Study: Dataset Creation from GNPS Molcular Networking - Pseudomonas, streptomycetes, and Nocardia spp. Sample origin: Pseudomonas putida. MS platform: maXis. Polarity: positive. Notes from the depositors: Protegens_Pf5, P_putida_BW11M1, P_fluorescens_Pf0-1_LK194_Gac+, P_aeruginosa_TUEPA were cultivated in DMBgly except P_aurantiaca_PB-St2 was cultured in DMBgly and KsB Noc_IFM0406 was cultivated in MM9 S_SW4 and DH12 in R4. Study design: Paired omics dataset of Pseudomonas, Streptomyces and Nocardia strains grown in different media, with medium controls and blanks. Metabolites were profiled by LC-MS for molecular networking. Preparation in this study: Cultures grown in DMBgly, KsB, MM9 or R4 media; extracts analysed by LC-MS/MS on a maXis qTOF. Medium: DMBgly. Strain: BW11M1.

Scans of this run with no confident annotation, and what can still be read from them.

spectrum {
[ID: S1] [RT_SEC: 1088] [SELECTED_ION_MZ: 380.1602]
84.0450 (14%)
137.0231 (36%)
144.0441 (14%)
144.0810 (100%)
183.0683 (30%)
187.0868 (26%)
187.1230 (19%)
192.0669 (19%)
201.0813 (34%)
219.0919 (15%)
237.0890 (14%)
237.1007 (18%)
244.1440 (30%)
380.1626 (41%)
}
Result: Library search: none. No confident formula. Small ions: 144.0810 C10H10N+, 84.0450 C4H6NO+.

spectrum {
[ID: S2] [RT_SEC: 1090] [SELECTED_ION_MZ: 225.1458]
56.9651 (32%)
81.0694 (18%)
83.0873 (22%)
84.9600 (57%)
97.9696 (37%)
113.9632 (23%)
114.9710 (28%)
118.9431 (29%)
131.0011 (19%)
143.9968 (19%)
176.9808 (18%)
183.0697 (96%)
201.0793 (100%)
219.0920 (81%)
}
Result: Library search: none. No confident formula.

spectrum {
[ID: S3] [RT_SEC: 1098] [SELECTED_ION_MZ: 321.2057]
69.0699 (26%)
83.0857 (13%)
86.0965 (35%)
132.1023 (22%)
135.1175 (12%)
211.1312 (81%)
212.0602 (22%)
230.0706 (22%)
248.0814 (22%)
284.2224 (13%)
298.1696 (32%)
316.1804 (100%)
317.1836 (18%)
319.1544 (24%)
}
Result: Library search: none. No confident formula. Small ions: 135.1175 C10H15+, 132.1023 C6H14NO2+, 86.0965 C5H12N+, 83.0857 C6H11+, 69.0699 C5H9+. Commonly read as 86.0965 (leucine or isoleucine immonium), though other structures fit.

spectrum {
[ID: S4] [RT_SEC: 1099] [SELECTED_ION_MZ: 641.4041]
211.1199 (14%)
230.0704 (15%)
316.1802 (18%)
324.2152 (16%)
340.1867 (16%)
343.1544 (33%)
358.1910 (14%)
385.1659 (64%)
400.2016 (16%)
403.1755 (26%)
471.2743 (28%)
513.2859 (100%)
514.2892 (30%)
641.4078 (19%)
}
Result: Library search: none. No confident formula.

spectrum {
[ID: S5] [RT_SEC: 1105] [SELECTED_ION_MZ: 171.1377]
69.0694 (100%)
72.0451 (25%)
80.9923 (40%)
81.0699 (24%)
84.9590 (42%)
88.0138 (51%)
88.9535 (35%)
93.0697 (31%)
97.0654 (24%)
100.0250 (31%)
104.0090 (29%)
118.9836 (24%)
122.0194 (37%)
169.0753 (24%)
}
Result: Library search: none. No confident formula. Small ions: 97.0654 C6H9O+, 81.0699 C6H9+, 69.0694 C5H9+.

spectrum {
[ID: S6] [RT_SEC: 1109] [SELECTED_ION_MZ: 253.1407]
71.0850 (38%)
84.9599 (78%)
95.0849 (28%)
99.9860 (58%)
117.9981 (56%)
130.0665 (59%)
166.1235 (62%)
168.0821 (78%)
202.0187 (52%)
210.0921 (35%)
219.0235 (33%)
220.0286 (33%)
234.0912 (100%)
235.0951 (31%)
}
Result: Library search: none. No confident formula. Small ions: 71.0850 C5H11+.

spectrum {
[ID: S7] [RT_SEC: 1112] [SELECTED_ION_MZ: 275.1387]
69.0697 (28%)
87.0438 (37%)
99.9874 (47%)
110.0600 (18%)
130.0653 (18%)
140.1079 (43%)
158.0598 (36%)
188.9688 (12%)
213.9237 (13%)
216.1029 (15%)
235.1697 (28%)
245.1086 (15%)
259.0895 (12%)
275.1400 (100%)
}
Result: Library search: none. No confident formula. Small ions: 130.0653 C9H8N+, 110.0600 C6H8NO+, 87.0438 C4H7O2+, 69.0697 C5H9+. Commonly read as 130.0653 (indole methylene), though other structures fit.

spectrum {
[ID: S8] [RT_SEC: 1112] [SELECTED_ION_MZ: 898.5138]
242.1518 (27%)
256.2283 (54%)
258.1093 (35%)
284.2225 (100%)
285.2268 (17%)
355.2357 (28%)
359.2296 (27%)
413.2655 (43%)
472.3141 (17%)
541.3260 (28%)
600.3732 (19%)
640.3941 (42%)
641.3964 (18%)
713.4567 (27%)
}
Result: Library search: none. No confident formula.

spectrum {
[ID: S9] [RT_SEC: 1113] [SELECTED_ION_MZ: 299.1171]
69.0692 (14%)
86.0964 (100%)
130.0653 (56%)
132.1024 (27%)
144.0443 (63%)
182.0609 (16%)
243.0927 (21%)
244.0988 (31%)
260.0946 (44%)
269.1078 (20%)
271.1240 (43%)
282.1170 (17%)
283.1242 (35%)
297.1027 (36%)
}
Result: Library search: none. Candidate ion formulas, none certain: C20H15N2O+ (score 0.73, explains 68%). The first would be C20H14N2O as [M+H]+. If C20H15N2O+: fragment formulas: 271.1240 C19H15N2+, 269.1078 C19H13N2+, 243.0927 C17H11N2+, 182.0609 C12H8NO+, 144.0443 C9H6NO+, 130.0653 C9H8N+. Mass differences fit CO to 271.1240, CH2O to 269.1078.

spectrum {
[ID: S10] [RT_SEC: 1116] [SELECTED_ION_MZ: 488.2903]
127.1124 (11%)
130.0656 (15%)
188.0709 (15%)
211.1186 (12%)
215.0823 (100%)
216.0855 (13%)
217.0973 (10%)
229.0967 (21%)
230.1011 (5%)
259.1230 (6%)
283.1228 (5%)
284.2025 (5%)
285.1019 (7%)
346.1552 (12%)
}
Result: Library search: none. No confident formula. Small ions: 130.0656 C9H8N+, 127.1124 C8H15O+. Commonly read as 130.0656 (indole methylene), though other structures fit.

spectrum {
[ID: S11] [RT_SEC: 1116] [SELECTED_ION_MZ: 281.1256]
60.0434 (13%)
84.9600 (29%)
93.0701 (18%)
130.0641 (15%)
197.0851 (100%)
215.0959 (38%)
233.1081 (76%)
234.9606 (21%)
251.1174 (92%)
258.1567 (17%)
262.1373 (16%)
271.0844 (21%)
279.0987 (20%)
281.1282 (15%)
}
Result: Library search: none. No confident formula. Small ions: 93.0701 C7H9+.

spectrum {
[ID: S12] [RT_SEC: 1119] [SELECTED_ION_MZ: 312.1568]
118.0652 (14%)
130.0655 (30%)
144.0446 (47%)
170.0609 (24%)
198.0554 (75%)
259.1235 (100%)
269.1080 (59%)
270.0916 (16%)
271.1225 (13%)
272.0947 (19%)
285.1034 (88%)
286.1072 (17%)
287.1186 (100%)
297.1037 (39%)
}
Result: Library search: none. No confident formula. Small ions: 130.0655 C9H8N+, 118.0652 C8H8N+. Commonly read as 130.0655 (indole methylene), though other structures fit.

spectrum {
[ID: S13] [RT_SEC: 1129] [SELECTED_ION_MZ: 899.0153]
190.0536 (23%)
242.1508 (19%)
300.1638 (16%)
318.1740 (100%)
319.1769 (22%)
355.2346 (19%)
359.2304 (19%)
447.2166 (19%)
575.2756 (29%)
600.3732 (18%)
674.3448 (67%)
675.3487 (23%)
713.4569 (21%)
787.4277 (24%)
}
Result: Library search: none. No confident formula.

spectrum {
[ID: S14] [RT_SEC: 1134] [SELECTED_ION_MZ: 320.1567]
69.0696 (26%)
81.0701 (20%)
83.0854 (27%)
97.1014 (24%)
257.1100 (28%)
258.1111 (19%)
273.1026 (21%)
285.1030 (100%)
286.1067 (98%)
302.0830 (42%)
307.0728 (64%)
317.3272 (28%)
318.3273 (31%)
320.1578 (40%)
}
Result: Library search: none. No confident formula. Small ions: 97.1014 C7H13+, 83.0854 C6H11+, 81.0701 C6H9+, 69.0696 C5H9+.

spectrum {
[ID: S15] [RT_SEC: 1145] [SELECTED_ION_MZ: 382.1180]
130.0655 (4%) "C9H8N+"
221.0717 (11%) "C14H9N2O+"
237.1037 (4%)
295.1105 (5%)
296.1204 (6%)
308.1189 (11%) "C21H14N3+"
310.1345 (100%) "C21H16N3+"
311.1383 (23%)
336.1136 (8%) "C22H14N3O+"
337.1227 (24%) "C22H15N3O+•"
338.1295 (76%) "C22H16N3O+"
339.1333 (16%)
382.1204 (14%) "precursor"
}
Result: Ion C23H16N3O3+, likely [M+H]+ of C23H15N3O3; structure open. (p = 0.75)

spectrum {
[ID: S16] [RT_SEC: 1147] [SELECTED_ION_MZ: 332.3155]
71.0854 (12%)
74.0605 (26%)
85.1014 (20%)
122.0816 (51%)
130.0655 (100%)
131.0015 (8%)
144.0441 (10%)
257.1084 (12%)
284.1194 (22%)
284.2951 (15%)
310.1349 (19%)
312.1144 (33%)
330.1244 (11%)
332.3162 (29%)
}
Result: Tentative composition C19H42NO3+.

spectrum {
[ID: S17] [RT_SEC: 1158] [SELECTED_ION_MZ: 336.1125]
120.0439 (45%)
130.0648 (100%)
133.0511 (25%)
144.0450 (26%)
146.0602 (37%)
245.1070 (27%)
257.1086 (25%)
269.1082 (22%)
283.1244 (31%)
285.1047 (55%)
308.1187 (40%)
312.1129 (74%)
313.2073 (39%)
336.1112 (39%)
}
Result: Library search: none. No confident formula. Mass differences fit CO to 308.1187. Small ions: 133.0511 C6H5N4+, 130.0648 C9H8N+. Commonly read as 130.0648 (indole methylene), though other structures fit.

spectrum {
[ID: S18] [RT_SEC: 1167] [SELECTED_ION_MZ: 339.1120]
69.0694 (17%)
71.0849 (18%)
120.0444 (24%) "C7H6NO+"
130.0652 (39%) "C9H8N+"
269.1066 (25%)
293.1084 (46%) "C21H13N2+"
294.1094 (19%)
295.1236 (62%) "C21H15N2+"
299.1064 (17%) "C21H15O2+"
311.1192 (100%) "C21H15N2O+"
312.1201 (31%)
313.2079 (22%)
314.1289 (24%)
339.1140 (19%) "precursor"
}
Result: Tentative composition C22H15N2O2+. (p = 0.57)

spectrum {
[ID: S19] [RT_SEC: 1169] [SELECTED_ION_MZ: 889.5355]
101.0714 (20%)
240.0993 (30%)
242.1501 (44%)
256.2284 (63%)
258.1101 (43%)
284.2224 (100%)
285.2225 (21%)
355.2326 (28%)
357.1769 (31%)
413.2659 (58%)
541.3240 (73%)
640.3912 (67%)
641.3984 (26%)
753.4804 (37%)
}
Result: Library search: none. No confident formula. Small ions: 101.0714 C4H9N2O+.

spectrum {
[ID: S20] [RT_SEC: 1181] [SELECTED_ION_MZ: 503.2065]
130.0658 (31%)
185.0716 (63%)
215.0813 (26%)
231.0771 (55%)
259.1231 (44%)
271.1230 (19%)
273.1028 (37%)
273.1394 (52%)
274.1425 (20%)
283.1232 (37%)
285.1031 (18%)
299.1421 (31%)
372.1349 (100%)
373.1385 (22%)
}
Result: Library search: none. Candidate ion formulas, none certain: C31H27N4O3+ (score 0.12, explains 92%). Small ions: 130.0658 C9H8N+. Commonly read as 130.0658 (indole methylene), though other structures fit.

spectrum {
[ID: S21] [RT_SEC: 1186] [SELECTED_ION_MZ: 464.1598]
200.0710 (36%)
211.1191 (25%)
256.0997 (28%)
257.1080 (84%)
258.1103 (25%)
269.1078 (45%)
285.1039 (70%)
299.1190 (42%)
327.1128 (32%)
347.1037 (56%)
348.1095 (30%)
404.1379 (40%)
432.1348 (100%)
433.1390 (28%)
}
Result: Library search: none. No confident formula. Mass differences fit CH4O to 432.1348.

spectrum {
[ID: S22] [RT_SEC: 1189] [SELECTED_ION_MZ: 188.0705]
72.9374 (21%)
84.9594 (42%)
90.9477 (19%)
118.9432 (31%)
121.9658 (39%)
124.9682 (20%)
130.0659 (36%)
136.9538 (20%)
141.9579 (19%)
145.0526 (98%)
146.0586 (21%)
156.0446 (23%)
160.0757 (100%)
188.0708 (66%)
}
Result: The ion is C11H10NO2+. Much of the strong signal is not assigned to this ion.

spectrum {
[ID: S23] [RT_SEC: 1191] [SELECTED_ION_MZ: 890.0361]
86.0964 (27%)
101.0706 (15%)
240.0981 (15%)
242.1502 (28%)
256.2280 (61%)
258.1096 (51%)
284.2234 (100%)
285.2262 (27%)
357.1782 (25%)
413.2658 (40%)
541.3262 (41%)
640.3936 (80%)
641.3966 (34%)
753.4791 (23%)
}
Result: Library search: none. No confident formula. Small ions: 101.0706 C4H9N2O+, 86.0964 C5H12N+. Commonly read as 86.0964 (leucine or isoleucine immonium), though other structures fit.

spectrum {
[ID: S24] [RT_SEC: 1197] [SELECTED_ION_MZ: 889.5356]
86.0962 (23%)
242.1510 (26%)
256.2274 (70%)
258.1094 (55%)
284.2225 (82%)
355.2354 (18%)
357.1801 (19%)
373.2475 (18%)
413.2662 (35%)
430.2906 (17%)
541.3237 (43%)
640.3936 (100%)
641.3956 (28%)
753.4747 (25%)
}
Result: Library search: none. No confident formula. Small ions: 86.0962 C5H12N+. Commonly read as 86.0962 (leucine or isoleucine immonium), though other structures fit.

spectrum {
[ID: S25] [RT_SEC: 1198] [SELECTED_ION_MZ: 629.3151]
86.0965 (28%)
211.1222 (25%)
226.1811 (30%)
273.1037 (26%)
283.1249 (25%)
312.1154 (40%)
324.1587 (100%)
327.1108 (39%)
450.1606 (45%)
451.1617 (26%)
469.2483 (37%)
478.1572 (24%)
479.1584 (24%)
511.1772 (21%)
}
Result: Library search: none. No confident formula. Small ions: 86.0965 C5H12N+. Commonly read as 86.0965 (leucine or isoleucine immonium), though other structures fit.

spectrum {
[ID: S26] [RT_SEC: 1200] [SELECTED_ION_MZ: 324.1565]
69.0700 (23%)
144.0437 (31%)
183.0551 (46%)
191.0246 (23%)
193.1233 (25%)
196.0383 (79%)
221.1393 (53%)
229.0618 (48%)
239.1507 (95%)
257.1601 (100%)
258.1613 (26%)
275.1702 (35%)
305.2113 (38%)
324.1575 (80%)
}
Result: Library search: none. No confident formula. Small ions: 69.0700 C5H9+.

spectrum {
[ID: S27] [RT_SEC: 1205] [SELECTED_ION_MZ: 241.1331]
83.0492 (3%) "C5H7O+"
85.0649 (5%) "C5H9O+"
130.0654 (24%) "C9H8N+"
131.0687 (3%)
157.0763 (9%) "C10H9N2+"
158.0804 (1%)
159.0924 (2%) "C10H11N2+"
171.0921 (2%) "C11H11N2+"
184.1127 (2%) "C13H14N+"
185.0717 (2%) "C11H9N2O+"
198.0792 (10%) "C12H10N2O+•"
199.0867 (10%) "C12H11N2O+"
199.1235 (2%) "C13H15N2+"
241.1340 (100%) "precursor"
}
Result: Tentatively Labradorin 1, CC(C)Cc1ncc(-c2c[nH]c3ccccc23)o1 or a related isomer (C15H16N2O, [M+H]+). (p = 0.50).
Chance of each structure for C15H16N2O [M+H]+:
- Labradorin 1, CC(C)Cc1ncc(-c2c[nH]c3ccccc23)o1 (0.26)
- none of these (0.74)

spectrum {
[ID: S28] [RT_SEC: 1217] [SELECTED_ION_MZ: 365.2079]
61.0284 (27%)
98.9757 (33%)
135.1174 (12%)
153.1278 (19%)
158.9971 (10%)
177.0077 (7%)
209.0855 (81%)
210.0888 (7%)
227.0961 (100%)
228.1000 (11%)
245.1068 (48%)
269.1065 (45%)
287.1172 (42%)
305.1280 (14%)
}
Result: Reads as calcium adduct ion (CaC16H34N2O3Na+). (p = 0.63)

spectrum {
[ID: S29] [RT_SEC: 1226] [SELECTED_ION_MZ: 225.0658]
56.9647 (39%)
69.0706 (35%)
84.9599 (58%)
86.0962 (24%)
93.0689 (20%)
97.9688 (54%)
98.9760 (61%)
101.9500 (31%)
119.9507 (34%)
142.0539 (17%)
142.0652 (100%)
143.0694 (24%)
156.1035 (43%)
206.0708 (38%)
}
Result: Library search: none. No confident formula. Small ions: 142.0652 C10H8N+, 69.0706 C5H9+.
